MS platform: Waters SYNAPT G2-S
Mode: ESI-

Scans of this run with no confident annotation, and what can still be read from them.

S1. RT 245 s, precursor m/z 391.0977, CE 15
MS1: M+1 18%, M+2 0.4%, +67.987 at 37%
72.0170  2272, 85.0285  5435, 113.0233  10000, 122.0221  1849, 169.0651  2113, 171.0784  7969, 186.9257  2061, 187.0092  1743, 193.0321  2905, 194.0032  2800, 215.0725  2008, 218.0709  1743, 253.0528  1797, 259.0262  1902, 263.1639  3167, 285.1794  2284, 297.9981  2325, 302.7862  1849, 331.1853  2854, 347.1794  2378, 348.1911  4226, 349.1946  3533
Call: Tentative formulas, best first: C18H19N2O6S- (score 0.17, explains 53%).

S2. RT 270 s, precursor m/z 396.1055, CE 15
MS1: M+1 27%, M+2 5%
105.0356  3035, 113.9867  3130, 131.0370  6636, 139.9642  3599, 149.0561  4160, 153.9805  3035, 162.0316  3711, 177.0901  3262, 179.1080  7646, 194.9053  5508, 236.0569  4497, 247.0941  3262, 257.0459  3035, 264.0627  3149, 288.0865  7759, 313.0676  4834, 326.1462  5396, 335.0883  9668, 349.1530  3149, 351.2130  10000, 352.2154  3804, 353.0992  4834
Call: Precursor loses HNCO to 353.0992, C5H8O4 to 264.0627.

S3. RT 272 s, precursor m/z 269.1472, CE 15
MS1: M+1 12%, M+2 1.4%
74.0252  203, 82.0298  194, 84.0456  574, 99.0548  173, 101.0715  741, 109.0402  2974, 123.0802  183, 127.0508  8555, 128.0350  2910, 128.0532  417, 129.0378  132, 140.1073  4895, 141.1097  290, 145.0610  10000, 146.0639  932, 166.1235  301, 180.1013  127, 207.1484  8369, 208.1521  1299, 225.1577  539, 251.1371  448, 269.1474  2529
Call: No confident match or formula.

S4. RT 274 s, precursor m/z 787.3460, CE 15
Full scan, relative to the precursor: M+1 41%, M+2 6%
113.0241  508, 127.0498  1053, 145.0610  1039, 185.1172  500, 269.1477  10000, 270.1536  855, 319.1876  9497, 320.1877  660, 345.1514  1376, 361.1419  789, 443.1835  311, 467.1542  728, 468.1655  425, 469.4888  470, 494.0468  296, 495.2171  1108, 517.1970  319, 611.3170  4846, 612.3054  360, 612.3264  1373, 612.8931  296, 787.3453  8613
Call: Precursor loses C6H8O6 to 611.3170.

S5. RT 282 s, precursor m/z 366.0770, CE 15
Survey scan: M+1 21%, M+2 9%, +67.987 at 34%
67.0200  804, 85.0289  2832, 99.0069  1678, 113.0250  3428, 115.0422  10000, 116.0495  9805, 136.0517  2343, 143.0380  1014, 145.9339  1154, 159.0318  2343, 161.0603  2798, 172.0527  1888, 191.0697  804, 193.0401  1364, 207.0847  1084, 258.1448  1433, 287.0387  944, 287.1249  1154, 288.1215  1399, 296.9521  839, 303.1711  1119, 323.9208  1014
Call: Tentative formulas, best first: C15H16N3O6S- (score 0.88, explains 74%). If C15H16N3O6S-: peaks explained: 207.0847 C12H15OS-, 172.0527 C9H6N3O-, 161.0603 C10H9O2-, 136.0517 C6H6N3O-, 116.0495 C8H6N-, 113.0250 C5H5O3-, 85.0289 C4H5O2-, 67.0200 C4H3O-.

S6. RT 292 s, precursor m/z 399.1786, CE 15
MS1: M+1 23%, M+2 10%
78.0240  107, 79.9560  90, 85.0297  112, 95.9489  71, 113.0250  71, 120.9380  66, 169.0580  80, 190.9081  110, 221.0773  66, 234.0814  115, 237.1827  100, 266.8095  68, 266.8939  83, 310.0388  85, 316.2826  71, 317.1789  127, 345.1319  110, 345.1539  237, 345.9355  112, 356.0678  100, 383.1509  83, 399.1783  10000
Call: Unknown.

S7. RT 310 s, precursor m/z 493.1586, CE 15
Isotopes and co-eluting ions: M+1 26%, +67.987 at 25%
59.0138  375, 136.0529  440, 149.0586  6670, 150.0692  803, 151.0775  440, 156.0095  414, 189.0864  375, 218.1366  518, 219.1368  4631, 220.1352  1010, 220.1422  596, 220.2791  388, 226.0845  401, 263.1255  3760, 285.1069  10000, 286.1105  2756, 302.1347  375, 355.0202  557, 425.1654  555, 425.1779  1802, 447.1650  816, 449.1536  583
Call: Tentative formulas, best first: C21H25N4O10- (score 0.08, explains 88%).

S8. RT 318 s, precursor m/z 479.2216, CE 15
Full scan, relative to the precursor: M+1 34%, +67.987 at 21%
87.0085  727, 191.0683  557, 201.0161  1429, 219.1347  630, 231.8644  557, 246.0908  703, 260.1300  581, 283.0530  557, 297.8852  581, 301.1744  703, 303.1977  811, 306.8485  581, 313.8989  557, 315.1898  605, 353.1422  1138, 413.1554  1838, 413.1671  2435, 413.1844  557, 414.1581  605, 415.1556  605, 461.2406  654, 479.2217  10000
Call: No annotation.

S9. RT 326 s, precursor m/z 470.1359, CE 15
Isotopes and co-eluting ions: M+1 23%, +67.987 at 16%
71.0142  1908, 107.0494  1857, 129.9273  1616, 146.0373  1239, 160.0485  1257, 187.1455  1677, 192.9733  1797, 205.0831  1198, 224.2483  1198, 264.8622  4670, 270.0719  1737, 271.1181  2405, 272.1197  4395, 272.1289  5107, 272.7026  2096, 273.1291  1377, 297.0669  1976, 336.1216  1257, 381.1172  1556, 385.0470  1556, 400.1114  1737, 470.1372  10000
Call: No confident match or formula.

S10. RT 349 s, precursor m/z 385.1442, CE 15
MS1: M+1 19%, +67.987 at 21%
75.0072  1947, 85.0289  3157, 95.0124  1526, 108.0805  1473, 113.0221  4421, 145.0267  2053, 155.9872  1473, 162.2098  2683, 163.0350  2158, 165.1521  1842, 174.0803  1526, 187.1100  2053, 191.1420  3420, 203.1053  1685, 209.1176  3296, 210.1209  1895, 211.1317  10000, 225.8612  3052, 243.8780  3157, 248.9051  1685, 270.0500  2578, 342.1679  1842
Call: No annotation.

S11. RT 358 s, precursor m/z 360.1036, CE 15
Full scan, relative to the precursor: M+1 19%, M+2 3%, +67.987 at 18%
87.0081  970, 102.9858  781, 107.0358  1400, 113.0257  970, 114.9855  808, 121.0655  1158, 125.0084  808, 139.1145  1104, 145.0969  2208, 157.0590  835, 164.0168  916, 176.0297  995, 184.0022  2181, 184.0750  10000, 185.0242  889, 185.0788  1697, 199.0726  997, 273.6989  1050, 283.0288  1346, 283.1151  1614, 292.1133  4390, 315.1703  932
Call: No confident match or formula.

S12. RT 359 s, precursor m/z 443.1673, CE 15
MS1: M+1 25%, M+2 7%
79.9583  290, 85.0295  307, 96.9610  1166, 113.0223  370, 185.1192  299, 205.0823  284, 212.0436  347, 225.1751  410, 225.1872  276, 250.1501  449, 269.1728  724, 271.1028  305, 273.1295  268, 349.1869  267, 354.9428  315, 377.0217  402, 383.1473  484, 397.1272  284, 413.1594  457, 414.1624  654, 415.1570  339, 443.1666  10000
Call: Precursor loses CH2O to 413.1594, C2H6O to 397.1272, C2H4O2 to 383.1473.

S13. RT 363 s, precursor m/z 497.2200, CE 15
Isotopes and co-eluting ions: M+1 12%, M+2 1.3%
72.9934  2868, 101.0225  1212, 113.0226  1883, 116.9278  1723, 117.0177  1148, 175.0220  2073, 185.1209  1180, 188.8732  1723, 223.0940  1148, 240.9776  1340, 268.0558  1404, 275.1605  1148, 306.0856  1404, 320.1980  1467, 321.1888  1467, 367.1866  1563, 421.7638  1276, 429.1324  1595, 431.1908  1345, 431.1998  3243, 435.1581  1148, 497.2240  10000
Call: Best ion formula, uncertain: C25H35O10-. The selected precursor is its M+2 isotope peak.

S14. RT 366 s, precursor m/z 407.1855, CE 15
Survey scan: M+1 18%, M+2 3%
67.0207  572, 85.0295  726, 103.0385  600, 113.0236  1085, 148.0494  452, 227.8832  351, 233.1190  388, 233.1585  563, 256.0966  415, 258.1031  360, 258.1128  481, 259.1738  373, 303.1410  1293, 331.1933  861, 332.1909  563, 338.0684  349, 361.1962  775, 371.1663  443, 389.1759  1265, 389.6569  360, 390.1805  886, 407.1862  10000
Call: Precursor loses H2O to 389.1759, 2 H2O to 371.1663. Tentative formulas, best first: C17H31N2O7S- (score 0.40, explains 83%).

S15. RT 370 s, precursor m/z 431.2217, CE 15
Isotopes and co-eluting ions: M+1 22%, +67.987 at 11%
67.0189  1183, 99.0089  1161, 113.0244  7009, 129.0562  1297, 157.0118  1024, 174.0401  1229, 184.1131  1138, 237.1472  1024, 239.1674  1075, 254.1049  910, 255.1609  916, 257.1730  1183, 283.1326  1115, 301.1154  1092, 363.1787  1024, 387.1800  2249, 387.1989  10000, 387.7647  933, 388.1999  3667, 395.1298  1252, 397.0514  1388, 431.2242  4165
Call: No annotation.

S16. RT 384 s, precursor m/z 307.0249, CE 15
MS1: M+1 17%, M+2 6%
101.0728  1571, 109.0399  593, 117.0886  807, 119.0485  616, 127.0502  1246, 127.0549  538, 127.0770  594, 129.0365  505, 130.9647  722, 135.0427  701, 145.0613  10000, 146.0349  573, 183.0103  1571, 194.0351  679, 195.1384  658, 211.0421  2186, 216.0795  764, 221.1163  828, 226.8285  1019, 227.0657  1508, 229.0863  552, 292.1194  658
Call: Tentative formulas, best first: C9H13N2O6P2- (score 0.08, explains 64%).

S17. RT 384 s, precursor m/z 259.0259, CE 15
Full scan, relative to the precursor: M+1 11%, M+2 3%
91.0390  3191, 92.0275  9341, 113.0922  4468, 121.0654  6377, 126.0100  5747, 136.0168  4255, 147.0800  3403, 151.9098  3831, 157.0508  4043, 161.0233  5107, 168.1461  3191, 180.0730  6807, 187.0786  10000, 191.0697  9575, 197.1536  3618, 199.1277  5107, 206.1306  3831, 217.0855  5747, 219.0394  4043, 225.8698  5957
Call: Best ion formula, uncertain: C10H11O6S-. This scan alone may not settle the call. Some main peaks are unassigned, so the spectrum may be mixed.

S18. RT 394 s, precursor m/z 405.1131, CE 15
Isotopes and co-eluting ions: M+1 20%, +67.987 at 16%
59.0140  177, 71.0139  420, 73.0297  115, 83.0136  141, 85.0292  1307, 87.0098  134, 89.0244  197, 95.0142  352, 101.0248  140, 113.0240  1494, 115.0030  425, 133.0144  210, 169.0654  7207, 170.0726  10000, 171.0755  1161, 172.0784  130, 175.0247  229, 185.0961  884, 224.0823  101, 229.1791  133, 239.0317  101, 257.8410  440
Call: Tentative formulas, best first: C15H21N2O11- (score 0.17, explains 87%).

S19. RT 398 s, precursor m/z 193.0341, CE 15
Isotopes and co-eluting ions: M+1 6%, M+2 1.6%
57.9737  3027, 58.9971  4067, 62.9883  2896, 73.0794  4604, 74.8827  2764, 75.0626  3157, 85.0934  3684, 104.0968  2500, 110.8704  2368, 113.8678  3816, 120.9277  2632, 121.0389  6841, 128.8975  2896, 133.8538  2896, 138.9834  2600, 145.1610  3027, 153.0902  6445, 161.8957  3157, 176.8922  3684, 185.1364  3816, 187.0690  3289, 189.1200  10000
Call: Best ion formula, uncertain: C6H9O7-. Another ion of the same compound would help confirm this. Some main peaks are unassigned, so the spectrum may be mixed.

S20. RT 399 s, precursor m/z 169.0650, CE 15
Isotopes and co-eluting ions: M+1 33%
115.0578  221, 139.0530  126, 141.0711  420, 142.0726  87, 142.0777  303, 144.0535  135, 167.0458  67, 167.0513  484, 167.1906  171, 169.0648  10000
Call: Precursor loses CO to 141.0711.

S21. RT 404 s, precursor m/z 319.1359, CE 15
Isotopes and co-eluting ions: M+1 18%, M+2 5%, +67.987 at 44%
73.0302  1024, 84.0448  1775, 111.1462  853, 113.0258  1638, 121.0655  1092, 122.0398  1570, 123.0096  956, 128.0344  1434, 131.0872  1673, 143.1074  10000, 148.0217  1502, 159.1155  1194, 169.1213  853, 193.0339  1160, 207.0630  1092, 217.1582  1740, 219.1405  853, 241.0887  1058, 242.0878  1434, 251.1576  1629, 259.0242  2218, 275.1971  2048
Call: Precursor loses C6H6 to 241.0887.

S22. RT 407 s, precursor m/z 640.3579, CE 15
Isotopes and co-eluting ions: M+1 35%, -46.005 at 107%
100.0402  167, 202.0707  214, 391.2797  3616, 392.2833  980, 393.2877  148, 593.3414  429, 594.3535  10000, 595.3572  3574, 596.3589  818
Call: Precursor loses CH2O2 to 594.3535. Tentative formulas, best first: C35H50N3O8- (score 0.13, explains 100%).
